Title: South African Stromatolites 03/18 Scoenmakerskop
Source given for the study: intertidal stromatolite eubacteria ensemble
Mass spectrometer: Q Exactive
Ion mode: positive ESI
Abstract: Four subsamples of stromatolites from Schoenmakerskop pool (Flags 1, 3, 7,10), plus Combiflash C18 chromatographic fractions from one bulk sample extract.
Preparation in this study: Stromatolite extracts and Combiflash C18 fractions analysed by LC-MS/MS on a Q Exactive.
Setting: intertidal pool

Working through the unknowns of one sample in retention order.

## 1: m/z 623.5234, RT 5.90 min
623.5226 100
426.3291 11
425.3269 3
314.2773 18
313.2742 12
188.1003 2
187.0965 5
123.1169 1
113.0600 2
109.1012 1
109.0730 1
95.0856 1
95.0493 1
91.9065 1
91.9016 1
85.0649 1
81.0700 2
Fragments with one fitting formula: 123.1169 C9H15+, 113.0600 C6H9O2+, 109.1012 C8H13+, 95.0856 C7H11+, 95.0493 C6H7O+, 85.0649 C5H9O+, 81.0700 C6H9+.

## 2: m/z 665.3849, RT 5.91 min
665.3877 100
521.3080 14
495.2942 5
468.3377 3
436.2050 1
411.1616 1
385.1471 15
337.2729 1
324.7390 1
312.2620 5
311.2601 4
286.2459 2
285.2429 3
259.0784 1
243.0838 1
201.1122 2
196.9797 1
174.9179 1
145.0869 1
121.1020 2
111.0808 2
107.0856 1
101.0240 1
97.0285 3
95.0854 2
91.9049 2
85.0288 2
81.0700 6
Fragments with one fitting formula: 111.0808 C7H11O+, 107.0856 C8H11+, 101.0240 C4H5O3+, 97.0285 C5H5O2+, 95.0854 C7H11+, 85.0288 C4H5O2+, 81.0700 C6H9+.

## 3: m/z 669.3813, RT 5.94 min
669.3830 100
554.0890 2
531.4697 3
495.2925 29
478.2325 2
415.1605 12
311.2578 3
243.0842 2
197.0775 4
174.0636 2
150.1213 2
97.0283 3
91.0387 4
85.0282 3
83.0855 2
Fragments with one fitting formula: 97.0283 C5H5O2+, 91.0387 C3H7O3+, 85.0282 C4H5O2+, 83.0855 C6H11+.

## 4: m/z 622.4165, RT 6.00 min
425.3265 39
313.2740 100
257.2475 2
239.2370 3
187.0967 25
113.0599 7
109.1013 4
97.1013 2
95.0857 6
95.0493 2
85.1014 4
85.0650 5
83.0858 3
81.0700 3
Tentative formulas, best first: C31H60NO11+ (100% of fragment height). The first would be C31H56O11 as [M+NH4]+. Under C31H60NO11+: fragment formulas: 425.3265 C25H45O5+, 313.2740 C19H37O3+, 187.0967 C9H15O4+, 113.0599 C6H9O2+, 109.1013 C8H13+, 95.0857 C7H11+, 85.1014 C6H13+, 85.0650 C5H9O+.

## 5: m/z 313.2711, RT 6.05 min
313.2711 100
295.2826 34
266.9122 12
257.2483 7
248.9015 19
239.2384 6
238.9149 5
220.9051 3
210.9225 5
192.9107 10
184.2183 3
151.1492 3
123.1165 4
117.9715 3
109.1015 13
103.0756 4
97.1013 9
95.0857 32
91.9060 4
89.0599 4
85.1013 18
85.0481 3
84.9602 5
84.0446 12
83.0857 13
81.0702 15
Fragments with one fitting formula: 109.1015 C8H13+, 103.0756 C5H11O2+, 97.1013 C7H13+, 95.0857 C7H11+, 89.0599 C4H9O2+, 85.1013 C6H13+, 84.0446 C4H6NO+, 83.0857 C6H11+, 81.0702 C6H9+.

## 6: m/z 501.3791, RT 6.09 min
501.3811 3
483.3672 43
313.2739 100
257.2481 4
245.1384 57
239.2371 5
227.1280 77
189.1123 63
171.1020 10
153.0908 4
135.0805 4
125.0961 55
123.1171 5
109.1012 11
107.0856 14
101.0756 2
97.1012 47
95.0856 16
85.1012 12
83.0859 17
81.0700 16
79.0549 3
Best ion formula, uncertain: C28H53O7+.
Peak assignments: 81.0700: C6H9+ | 83.0859: C6H11+ | 85.1012: C6H13+ | 95.0856: C7H11+ | 97.1012: C7H13+ | 107.0856: C8H11+ | 109.1012: C8H13+ | 123.1171: C9H15+ | 125.0961: C8H13O+ | 135.0805: C9H11O+ | 153.0908: C9H13O2+ | 171.1020: C9H15O3+ | 189.1123: C9H17O4+ | 227.1280: C12H19O4+ | 239.2371: C16H31O+ | 245.1384: C12H21O5+ | 257.2481: C16H33O2+ | 313.2739: C19H37O3+ | 483.3672: C28H51O6+ (loss of H2O) | 501.3811: C28H53O7+ precursor

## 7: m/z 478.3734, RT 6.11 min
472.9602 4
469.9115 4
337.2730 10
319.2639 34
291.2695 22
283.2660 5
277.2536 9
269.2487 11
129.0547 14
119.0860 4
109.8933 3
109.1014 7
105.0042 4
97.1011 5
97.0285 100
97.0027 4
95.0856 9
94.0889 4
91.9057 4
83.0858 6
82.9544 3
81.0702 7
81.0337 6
Tentative formulas, best first: C25H52NO7+ (54% of fragment height); C29H52NO2S+ (70% of fragment height). Fragments with one fitting formula: 129.0547 C6H9O3+, 109.1014 C8H13+, 97.0285 C5H5O2+, 95.0856 C7H11+, 83.0858 C6H11+, 81.0702 C6H9+, 81.0337 C5H5O+.

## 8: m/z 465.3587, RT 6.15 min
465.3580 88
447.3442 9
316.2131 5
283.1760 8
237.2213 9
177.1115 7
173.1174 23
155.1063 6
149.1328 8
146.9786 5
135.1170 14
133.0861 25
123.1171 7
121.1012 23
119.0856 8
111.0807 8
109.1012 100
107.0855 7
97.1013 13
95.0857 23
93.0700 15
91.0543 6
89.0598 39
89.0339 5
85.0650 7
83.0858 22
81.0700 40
Fragments with one fitting formula: 173.1174 C9H17O3+, 149.1328 C11H17+, 135.1170 C10H15+, 133.0861 C6H13O3+, 123.1171 C9H15+, 121.1012 C9H13+, 119.0856 C9H11+, 111.0807 C7H11O+, 109.1012 C8H13+, 107.0855 C8H11+, 97.1013 C7H13+, 95.0857 C7H11+, 93.0700 C7H9+, 91.0543 C7H7+, 89.0598 C4H9O2+, 85.0650 C5H9O+, 83.0858 C6H11+, 81.0700 C6H9+.
